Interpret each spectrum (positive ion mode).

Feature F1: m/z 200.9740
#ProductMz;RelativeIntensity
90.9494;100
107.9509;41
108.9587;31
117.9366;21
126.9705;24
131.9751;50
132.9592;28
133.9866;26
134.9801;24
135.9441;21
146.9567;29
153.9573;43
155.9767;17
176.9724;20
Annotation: Likely inorganic or metal-containing ion. A better scan would help confirm this. RT = 6.3 min

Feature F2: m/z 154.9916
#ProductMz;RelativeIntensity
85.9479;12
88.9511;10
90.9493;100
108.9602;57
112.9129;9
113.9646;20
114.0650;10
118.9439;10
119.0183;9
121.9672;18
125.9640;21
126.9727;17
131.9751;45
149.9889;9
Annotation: Likely inorganic or metal-containing ion. RT = 6.4 min

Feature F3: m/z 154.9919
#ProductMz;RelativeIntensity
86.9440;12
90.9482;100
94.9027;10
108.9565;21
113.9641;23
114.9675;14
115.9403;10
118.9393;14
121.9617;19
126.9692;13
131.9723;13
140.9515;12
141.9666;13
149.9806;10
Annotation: Likely inorganic or metal-containing ion. A better scan would help confirm this. RT = 6.4 min

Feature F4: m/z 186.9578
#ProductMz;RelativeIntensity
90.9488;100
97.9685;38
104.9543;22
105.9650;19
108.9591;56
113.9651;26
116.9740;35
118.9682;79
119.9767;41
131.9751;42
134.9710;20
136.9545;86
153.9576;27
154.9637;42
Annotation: Likely inorganic or metal-containing ion. A better scan would help confirm this. RT = 6.4 min

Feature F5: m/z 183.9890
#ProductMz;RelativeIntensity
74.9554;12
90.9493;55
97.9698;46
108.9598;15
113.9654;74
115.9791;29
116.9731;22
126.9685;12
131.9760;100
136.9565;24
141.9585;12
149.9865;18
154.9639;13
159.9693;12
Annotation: Likely inorganic or metal-containing ion. RT = 6.4 min

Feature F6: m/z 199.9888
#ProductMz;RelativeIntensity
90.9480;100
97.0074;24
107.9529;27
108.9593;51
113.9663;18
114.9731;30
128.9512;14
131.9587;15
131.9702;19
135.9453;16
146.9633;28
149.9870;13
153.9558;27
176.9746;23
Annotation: Likely inorganic or metal-containing ion. RT = 6.4 min

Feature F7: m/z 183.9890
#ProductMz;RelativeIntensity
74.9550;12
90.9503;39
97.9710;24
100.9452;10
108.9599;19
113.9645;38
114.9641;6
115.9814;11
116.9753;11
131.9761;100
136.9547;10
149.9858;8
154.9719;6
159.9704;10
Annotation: Likely inorganic or metal-containing ion. RT = 6.4 min

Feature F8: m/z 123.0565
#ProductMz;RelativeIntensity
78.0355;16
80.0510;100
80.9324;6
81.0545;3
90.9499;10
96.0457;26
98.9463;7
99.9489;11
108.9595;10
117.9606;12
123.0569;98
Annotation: Likely Nicotinamide, NC(=O)c1cccnc1 (C6H6N2O, [M+H]+). Likely class: Pyridines and derivatives. A better scan would help confirm this. RT = 6.4 min.
Chance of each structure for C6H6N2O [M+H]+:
- Nicotinamide, NC(=O)c1cccnc1: 0.89
- other: 0.11
Peak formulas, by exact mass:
- m/z 78.0355 C5H4N+ (loss of CH3NO)
- m/z 80.0510 C5H6N+ (loss of HNCO)
- m/z 96.0457 C5H6NO+ (loss of HCN)
- m/z 123.0569 C6H7N2O+ precursor

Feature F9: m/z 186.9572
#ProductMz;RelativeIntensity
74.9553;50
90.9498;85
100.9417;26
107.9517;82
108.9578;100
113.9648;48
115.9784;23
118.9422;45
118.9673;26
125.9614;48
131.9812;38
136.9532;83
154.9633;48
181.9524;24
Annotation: Likely inorganic or metal-containing ion. RT = 6.4 min

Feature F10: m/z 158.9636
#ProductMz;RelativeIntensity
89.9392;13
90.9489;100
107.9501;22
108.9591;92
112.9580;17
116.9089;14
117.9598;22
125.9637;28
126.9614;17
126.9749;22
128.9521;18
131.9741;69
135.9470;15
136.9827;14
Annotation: Likely inorganic or metal-containing ion. A better scan would help confirm this. RT = 6.4 min

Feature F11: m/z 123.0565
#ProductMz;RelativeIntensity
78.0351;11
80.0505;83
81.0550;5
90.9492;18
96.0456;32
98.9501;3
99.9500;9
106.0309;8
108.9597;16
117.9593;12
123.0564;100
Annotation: Likely Nicotinamide, NC(=O)c1cccnc1 (C6H6N2O, [M+H]+). Likely class: Pyridines and derivatives. A better scan would help confirm this. RT = 6.4 min.
Chance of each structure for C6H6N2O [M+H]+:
- Nicotinamide, NC(=O)c1cccnc1: 0.89
- other: 0.11
Peak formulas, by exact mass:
- m/z 78.0351 C5H4N+ (loss of CH3NO)
- m/z 80.0505 C5H6N+ (loss of HNCO)
- m/z 96.0456 C5H6NO+ (loss of HCN)
- m/z 123.0564 C6H7N2O+ precursor

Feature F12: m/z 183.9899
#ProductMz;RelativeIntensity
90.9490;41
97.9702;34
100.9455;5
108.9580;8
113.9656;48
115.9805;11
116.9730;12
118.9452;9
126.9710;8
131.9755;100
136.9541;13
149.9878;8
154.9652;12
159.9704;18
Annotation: Likely inorganic or metal-containing ion. RT = 6.5 min

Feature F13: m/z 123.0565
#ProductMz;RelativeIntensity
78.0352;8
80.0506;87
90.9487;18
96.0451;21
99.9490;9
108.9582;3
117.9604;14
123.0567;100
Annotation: Likely Nicotinamide, NC(=O)c1cccnc1 (C6H6N2O, [M+H]+). Likely class: Pyridines and derivatives. RT = 6.5 min.
Chance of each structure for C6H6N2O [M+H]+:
- Nicotinamide, NC(=O)c1cccnc1: 0.85
- other: 0.15
Peak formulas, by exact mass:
- m/z 78.0352 C5H4N+ (loss of CH3NO)
- m/z 80.0506 C5H6N+ (loss of HNCO)
- m/z 96.0451 C5H6NO+ (loss of HCN)
- m/z 123.0567 C6H7N2O+ precursor

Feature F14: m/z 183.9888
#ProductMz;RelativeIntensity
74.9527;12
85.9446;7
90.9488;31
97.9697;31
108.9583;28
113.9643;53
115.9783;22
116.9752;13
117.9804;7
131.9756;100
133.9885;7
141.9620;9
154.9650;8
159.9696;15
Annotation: Likely inorganic or metal-containing ion. RT = 6.5 min

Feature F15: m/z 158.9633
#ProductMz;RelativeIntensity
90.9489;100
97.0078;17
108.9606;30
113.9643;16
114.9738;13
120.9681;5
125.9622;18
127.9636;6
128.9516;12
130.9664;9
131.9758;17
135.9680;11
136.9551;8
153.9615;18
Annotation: Likely inorganic or metal-containing ion. RT = 6.5 min

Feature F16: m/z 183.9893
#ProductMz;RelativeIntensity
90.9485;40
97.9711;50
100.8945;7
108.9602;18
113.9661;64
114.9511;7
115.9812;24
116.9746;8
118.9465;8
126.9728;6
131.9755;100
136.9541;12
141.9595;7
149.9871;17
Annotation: Likely inorganic or metal-containing ion. RT = 6.5 min

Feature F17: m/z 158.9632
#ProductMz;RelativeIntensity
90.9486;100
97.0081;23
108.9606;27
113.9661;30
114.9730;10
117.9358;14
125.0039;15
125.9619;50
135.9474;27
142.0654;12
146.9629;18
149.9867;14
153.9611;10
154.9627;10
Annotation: Likely inorganic or metal-containing ion. RT = 6.5 min

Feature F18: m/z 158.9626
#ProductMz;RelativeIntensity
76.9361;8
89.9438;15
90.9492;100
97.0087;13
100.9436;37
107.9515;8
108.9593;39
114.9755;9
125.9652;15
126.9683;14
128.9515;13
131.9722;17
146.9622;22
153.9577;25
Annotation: Likely inorganic or metal-containing ion. RT = 6.5 min

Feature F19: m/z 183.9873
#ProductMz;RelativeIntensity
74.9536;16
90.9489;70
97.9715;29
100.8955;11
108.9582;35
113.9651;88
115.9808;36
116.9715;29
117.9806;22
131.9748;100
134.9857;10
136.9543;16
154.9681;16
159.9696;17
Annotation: Likely inorganic or metal-containing ion. RT = 6.5 min

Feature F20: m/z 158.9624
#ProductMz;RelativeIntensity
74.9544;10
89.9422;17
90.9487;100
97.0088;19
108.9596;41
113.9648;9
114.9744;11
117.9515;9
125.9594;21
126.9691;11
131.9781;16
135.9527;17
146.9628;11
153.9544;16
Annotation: Likely inorganic or metal-containing ion. RT = 6.5 min

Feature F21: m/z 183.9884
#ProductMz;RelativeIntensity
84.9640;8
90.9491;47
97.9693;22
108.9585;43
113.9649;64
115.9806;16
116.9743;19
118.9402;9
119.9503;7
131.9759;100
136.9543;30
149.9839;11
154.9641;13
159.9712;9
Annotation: Likely inorganic or metal-containing ion. RT = 6.6 min

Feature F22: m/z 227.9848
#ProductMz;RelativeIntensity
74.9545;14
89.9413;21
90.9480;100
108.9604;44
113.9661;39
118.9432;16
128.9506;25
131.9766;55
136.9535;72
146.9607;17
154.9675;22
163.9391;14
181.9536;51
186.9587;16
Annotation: Likely inorganic or metal-containing ion. RT = 6.6 min

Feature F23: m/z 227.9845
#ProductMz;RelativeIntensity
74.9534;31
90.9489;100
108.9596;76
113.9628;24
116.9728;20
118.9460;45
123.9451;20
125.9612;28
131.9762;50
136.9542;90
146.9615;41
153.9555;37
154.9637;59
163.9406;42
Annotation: Likely inorganic or metal-containing ion. A better scan would help confirm this. RT = 6.6 min

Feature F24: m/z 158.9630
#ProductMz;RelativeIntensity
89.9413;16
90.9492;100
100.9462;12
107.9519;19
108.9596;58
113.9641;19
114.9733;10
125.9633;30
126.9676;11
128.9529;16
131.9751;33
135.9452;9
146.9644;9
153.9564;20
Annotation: Likely inorganic or metal-containing ion. RT = 6.6 min

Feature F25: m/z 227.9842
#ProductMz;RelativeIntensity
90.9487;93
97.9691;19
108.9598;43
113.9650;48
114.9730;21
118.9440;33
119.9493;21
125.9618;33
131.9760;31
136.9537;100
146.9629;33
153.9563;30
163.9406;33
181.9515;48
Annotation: Likely inorganic or metal-containing ion. RT = 6.6 min

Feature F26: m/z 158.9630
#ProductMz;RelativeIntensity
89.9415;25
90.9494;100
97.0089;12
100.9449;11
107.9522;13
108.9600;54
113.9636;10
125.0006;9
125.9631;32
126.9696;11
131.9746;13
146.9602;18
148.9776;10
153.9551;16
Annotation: Likely inorganic or metal-containing ion. RT = 6.6 min

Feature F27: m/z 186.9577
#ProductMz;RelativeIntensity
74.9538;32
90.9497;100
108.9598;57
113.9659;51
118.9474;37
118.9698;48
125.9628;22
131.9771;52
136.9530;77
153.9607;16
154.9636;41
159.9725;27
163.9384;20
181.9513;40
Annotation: Likely inorganic or metal-containing ion. RT = 6.6 min

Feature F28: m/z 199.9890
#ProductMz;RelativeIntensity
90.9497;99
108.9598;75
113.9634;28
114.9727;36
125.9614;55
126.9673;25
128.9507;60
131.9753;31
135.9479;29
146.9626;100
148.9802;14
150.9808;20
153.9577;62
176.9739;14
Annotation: Likely inorganic or metal-containing ion. RT = 6.6 min

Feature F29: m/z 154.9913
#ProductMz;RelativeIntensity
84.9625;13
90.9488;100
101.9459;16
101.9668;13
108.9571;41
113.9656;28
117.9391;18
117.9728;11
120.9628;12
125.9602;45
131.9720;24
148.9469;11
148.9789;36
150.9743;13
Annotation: Likely inorganic or metal-containing ion. A better scan would help confirm this. RT = 6.6 min

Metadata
Instrument: maXis
Run type: blank
Dataset: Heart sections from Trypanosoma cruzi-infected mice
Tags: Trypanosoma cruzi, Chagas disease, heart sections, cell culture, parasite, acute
